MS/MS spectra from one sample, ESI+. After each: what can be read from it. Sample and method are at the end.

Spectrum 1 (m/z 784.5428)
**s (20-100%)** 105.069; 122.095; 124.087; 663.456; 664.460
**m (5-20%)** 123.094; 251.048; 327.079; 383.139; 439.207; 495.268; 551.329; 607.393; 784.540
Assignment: By mass alone: 124.087 C6H10N3+, 122.095 C8H12N+. No formula scored well. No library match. Elutes at 572 s.

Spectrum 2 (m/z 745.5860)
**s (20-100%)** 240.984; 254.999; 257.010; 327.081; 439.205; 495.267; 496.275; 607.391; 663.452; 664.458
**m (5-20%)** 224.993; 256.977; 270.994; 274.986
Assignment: No formula scored well. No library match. Elutes at 572 s.

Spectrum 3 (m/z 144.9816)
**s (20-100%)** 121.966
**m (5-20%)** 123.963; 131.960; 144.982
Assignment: Likely inorganic or metal-containing ion. (p = 0.80). Elutes at 587 s.

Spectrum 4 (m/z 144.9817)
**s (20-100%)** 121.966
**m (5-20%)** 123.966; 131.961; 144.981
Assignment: Likely inorganic or metal-containing ion. (p = 0.80). Elutes at 585 s.

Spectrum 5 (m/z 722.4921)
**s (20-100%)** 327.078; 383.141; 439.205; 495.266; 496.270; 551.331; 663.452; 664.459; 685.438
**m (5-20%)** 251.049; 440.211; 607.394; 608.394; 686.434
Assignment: Best ion formula, uncertain: C44H69NO5P+. (p = 0.58). Elutes at 571 s.
Assigned peaks: 664.459 = C42H65O4P+• | 663.452 = C42H64O4P+ | 495.266 = C30H40O4P+

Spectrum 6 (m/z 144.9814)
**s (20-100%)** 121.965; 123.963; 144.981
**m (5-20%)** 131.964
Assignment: Likely inorganic or metal-containing ion. (p = 0.80). Elutes at 583 s.

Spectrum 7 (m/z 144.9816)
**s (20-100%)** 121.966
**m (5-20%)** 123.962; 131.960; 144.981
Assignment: Likely inorganic or metal-containing ion. (p = 0.80). Elutes at 582 s.

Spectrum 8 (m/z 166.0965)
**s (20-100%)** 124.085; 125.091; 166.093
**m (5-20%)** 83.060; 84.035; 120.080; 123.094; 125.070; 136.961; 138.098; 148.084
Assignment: Precursor loses H2O to 148.084, C2H2O to 124.085. By mass alone: 125.070 C6H9N2O+, 83.060 C4H7N2+. No formula scored well. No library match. Elutes at 566 s.

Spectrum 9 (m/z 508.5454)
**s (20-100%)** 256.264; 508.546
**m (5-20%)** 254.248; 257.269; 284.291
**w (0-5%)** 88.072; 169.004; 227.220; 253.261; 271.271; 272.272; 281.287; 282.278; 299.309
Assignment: Best ion formula, uncertain: C34H70NO+. Elutes at 561 s.

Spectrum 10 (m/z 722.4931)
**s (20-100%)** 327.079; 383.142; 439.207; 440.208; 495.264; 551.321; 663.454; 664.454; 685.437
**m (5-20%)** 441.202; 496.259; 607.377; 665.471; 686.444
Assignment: Best ion formula, uncertain: C44H69NO5P+. (p = 0.58). Elutes at 574 s.
Assigned peaks: 686.444 = C44H63O4P+• | 663.454 = C42H64O4P+ | 607.377 = C37H54NO4P+• | 496.259 = C29H39NO4P+ | 495.264 = C30H40O4P+

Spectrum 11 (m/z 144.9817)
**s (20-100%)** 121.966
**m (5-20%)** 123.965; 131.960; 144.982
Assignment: Likely inorganic or metal-containing ion. (p = 0.80). Elutes at 557 s.

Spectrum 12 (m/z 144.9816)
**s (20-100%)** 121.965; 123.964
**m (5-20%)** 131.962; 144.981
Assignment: Likely inorganic or metal-containing ion. (p = 0.80). Elutes at 580 s.

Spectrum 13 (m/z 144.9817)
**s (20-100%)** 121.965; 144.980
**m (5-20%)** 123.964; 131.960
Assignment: Likely inorganic or metal-containing ion. (p = 0.80). Elutes at 585 s.

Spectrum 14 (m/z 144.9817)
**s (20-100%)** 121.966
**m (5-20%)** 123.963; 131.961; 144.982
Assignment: Likely inorganic or metal-containing ion. (p = 0.80). Elutes at 584 s.

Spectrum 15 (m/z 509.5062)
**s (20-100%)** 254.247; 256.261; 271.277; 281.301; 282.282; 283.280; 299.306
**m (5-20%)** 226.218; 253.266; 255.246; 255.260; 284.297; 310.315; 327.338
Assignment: Best ion formula, uncertain: C32H65N2O2+. This scan alone may not settle the call. Elutes at 559 s.

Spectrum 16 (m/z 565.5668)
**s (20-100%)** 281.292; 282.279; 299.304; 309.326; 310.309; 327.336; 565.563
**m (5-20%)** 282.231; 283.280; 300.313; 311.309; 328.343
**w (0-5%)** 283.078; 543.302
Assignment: Likely N-[2-(hexadecanoylamino)ethyl]octadecanamide, CCCCCCCCCCCCCCCCCC(=O)NCCNC(=O)CCCCCCCCCCCCCCC or a close isomer (C36H72N2O2, [M+H]+). (p = 0.71). Elutes at 565 s.
Ranked candidates for C36H72N2O2 [M+H]+: 71% N-[2-(hexadecanoylamino)ethyl]octadecanamide, CCCCCCCCCCCCCCCCCC(=O)NCCNC(=O)CCCCCCCCCCCCCCC | 29% none of these
Assigned peaks: 565.563 = precursor | 327.336 = C20H43N2O+ | 310.309 = C20H40NO+ | 309.326 = C20H41N2+ | 299.304 = C18H39N2O+ | 282.279 = C18H36NO+

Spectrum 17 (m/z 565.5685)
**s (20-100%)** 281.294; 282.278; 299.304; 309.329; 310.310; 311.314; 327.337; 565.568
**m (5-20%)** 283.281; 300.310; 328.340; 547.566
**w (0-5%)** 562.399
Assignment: Tentative formulas, best first: C36H73N2O2+ 0.16. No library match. Elutes at 567 s.

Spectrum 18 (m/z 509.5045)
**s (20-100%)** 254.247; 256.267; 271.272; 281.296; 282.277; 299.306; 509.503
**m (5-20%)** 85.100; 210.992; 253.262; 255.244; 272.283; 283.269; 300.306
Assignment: Likely N-[2-(tetradecanoylamino)ethyl]hexadecanamide, CCCCCCCCCCCCCCCC(=O)NCCNC(=O)CCCCCCCCCCCCC or a close isomer (C32H64N2O2, [M+H]+). (p = 0.76). Elutes at 558 s.
Ranked candidates for C32H64N2O2 [M+H]+: 76% N-[2-(tetradecanoylamino)ethyl]hexadecanamide, CCCCCCCCCCCCCCCC(=O)NCCNC(=O)CCCCCCCCCCCCC | 24% none of these
Assigned peaks: 509.503 = precursor | 299.306 = C18H39N2O+ | 282.277 = C18H36NO+ | 271.272 = C16H35N2O+ | 254.247 = C16H32NO+ | 253.262 = C16H33N2+ | 85.100 = C6H13+

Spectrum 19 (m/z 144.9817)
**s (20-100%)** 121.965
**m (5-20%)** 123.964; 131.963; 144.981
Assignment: Likely inorganic or metal-containing ion. (p = 0.80). Elutes at 582 s.

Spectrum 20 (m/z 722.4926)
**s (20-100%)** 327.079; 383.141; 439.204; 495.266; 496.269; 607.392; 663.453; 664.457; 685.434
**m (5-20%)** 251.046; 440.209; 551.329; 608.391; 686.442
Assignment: Best ion formula, uncertain: C44H69NO5P+. (p = 0.58). Elutes at 572 s.
Assigned peaks: 686.442 = C44H63O4P+• | 663.453 = C42H64O4P+ | 551.329 = C34H48O4P+ | 495.266 = C30H40O4P+ | 439.204 = C26H32O4P+ | 251.046 = C12H12O4P+

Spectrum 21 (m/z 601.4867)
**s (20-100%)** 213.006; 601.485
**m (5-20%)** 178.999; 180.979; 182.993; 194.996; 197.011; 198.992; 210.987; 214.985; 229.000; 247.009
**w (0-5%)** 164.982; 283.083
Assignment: No formula scored well. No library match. Elutes at 568 s.

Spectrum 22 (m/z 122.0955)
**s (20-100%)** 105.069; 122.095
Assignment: Precursor loses NH3 to 105.069. By mass alone: 105.069 C8H9+. No formula scored well. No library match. Elutes at 580 s.

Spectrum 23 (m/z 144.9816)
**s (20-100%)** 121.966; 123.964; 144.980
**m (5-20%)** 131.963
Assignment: Likely inorganic or metal-containing ion. (p = 0.80). Elutes at 581 s.

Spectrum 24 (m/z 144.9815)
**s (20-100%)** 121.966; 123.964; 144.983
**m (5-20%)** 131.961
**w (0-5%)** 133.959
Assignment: Likely inorganic or metal-containing ion. (p = 0.80). Elutes at 576 s.

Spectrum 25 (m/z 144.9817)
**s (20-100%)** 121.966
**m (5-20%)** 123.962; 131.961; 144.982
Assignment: Likely inorganic or metal-containing ion. (p = 0.80). Elutes at 588 s.

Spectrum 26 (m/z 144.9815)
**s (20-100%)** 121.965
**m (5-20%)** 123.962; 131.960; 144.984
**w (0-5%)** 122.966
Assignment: Likely inorganic or metal-containing ion. (p = 0.80). Elutes at 587 s.

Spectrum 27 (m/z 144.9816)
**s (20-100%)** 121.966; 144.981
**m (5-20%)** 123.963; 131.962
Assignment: Likely inorganic or metal-containing ion. (p = 0.80). Elutes at 584 s.

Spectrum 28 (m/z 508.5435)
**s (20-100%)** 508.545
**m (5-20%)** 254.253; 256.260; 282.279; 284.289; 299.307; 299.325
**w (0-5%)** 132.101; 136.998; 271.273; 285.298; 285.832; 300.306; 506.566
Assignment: Best ion formula, uncertain: C34H70NO+. This scan alone may not settle the call. Elutes at 563 s.

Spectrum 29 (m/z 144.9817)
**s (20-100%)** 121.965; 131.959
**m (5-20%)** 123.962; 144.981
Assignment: Likely inorganic or metal-containing ion. (p = 0.80). Elutes at 586 s.

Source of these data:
Species: Escherichia coli
MS platform: maXis 4G
Preparation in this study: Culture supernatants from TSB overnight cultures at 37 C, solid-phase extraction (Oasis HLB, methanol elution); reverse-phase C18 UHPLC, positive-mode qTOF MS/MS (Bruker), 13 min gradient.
Material: culture supernatant
Extract: solid-phase extraction, methanol eluate
Medium: tryptic soy broth
Project: AMG Bloom Attack
Keywords: bacteria, cultures, bloom
